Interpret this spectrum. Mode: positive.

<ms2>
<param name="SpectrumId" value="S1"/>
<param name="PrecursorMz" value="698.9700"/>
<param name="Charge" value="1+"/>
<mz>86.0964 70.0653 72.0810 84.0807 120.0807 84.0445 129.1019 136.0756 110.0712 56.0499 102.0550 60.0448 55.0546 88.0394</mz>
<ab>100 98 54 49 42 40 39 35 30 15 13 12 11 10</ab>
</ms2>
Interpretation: Small ions: 136.0756 C8H10NO+, 129.1019 C6H13N2O+, 120.0807 C8H10N+, 110.0712 C5H8N3+, 102.0550 C4H8NO2+, 88.0394 C3H6NO2+, 86.0964 C5H12N+, 84.0807 C5H10N+, 84.0445 C4H6NO+, 72.0810 C4H10N+, 70.0653 C4H8N+, 60.0448 C2H6NO+, 56.0499 C3H6N+, 55.0546 C4H7+. Often a marker: 136.0756 (tyrosine immonium), 120.0807 (phenylalanine immonium), 110.0712 (histidine immonium); isomers are possible. RT 4.6 min.

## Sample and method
Organism: Mus musculus
Instrument: Q Exactive
Preparation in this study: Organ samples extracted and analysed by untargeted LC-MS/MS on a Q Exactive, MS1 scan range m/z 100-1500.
Sex: female
Project: ABX 3D Mouse Plates 22-28
Repository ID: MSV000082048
